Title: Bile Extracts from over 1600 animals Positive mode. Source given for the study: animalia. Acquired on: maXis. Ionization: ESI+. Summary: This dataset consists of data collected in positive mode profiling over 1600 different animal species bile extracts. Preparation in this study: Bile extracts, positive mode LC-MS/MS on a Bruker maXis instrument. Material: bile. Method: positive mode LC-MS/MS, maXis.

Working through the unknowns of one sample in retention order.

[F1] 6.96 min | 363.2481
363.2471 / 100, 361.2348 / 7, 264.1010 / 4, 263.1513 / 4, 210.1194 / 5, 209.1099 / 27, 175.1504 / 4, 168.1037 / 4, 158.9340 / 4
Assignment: Best ion formula, uncertain: C20H36NaO4+. This scan alone may not settle the call.

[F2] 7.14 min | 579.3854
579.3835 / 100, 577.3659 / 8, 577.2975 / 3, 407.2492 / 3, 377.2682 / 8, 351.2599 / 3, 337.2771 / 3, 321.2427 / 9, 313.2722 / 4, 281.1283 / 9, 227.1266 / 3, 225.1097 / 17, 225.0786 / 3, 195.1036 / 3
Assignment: Best ion formula, uncertain: C33H55O8+. Another ion of the same compound would help confirm this.

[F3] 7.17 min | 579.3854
579.3836 / 100 (C33H55O8+ (precursor)), 577.3623 / 3, 378.2696 / 1, 377.2672 / 4 (C23H37O4+), 337.2662 / 1, 321.2405 / 3 (C20H33O3+), 297.1373 / 1, 282.1371 / 1, 281.1363 / 4 (C15H21O5+), 259.1548 / 1 (C13H23O5+), 253.1405 / 1, 226.1107 / 2, 225.1101 / 12 (C12H17O4+), 209.1184 / 1 (C12H17O3+)
Assignment: Best ion formula, uncertain: C33H55O8+. Another ion of the same compound would help confirm this.

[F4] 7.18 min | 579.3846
579.3826 / 100 (C33H55O8+ (precursor)), 577.3711 / 4, 577.3079 / 1, 549.3207 / 1, 378.2717 / 2, 377.2651 / 7 (C23H37O4+), 337.2688 / 1, 321.2337 / 2, 283.1521 / 2 (C15H23O5+), 281.1356 / 6 (C15H21O5+), 259.1470 / 1 (C20H19+), 227.1244 / 2, 225.1103 / 12 (C12H17O4+), 139.1071 / 1
Assignment: Best ion formula, uncertain: C33H55O8+. Another ion of the same compound would help confirm this.

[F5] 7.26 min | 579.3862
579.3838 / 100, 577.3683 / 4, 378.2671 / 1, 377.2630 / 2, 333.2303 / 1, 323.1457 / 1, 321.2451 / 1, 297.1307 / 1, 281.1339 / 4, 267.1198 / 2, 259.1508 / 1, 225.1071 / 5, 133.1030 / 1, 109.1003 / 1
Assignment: Formula: undetermined. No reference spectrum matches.

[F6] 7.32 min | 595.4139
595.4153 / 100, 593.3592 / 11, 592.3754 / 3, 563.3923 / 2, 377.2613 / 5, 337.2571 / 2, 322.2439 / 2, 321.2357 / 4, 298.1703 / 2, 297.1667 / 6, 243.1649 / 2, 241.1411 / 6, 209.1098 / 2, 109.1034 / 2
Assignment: Losses from the precursor: CH4O to 563.3923. Formula: undetermined. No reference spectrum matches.

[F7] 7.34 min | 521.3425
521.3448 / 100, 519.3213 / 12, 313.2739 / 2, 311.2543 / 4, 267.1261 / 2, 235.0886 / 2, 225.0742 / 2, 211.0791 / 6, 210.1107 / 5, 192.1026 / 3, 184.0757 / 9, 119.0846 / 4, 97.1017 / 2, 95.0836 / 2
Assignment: Fragments with one fitting formula: 97.1017 C7H13+. Formula: undetermined. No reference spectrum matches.

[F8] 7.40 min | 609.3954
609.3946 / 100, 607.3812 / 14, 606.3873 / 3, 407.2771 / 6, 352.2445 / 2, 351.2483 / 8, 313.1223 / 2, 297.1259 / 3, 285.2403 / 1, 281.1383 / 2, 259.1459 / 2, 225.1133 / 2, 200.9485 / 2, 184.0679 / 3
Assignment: Formula: undetermined. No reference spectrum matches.

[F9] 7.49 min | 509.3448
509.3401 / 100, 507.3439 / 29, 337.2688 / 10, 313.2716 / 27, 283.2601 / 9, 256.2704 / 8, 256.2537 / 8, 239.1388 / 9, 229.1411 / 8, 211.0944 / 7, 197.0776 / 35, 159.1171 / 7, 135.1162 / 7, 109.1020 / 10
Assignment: Fragments with one fitting formula: 159.1171 C12H15+, 109.1020 C8H13+. Formula: undetermined. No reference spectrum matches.

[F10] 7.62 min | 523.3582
523.3593 / 100 (C28H52NaO7+ (precursor)), 521.3434 / 36, 333.2370 / 8 (C19H34NaO3+), 314.2758 / 9, 313.2708 / 30 (C19H37O3+), 267.1236 / 5 (C14H19O5+), 257.2470 / 6 (C16H33O2+), 224.1626 / 11, 212.0956 / 9, 211.0944 / 62, 211.0472 / 6, 210.0764 / 6, 209.0777 / 32 (C9H14NaO4+), 184.0719 / 8
Assignment: Best ion formula, uncertain: C28H52NaO7+.

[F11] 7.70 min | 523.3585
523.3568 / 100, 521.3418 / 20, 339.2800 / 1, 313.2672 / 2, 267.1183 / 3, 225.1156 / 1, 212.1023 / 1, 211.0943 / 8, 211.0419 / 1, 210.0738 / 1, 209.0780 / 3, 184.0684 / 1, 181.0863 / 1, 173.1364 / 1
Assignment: Composition C28H52NaO7+; not identified further. This scan alone may not settle the call.

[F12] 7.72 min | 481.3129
481.3126 / 100 (C25H46NaO7+ (precursor)), 479.3293 / 14, 363.2419 / 2, 335.2572 / 3, 313.2702 / 8 (C19H37O3+), 227.1293 / 4 (C12H19O4+), 169.0496 / 7 (C8H9O4+), 167.0688 / 2, 135.1146 / 3, 125.0922 / 5 (C6H14NaO+), 123.0590 / 2, 107.0436 / 3, 97.1010 / 3 (C7H13+), 95.0738 / 3
Assignment: Best ion formula, uncertain: C25H46NaO7+. The call may need more than this one scan.

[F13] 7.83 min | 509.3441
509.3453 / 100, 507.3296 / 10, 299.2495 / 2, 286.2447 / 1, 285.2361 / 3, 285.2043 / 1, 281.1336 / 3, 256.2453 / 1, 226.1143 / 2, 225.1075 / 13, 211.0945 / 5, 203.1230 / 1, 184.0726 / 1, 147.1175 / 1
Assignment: Fragments with one fitting formula: 147.1175 C11H15+. Formula: undetermined. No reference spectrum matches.

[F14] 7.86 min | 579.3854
579.3878 / 100 (C33H55O8+ (precursor)), 577.3724 / 42, 509.3428 / 7 (C29H49O7+ (loss of C4H6O)), 337.1611 / 6 (C18H25O6+), 313.2735 / 4 (C19H37O3+), 312.1505 / 6, 311.1373 / 8, 311.0958 / 5, 281.1376 / 14 (C15H21O5+), 279.1160 / 4 (C22H15+), 269.1406 / 7, 267.1150 / 19 (C21H15+), 241.0927 / 4 (C8H17O8+), 239.0898 / 10 (C12H15O5+)
Assignment: C33H55O8+; most likely C33H54O8 as [M+H]+. No structure assigned. Another ion of the same compound would help confirm this.

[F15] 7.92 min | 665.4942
665.4936 / 100 (C37H70NaO8+ (precursor)), 663.4744 / 16, 662.4648 / 2, 662.3997 / 2, 595.4207 / 1 (C32H60NaO8+ (loss of C5H10)), 410.2492 / 2, 409.2560 / 9 (C21H38NaO6+), 355.2409 / 1, 354.2355 / 2, 353.2294 / 16, 353.1707 / 2, 351.2055 / 1, 327.1847 / 1, 313.2738 / 3 (C19H37O3+)
Assignment: Best ion formula, uncertain: C37H70NaO8+.
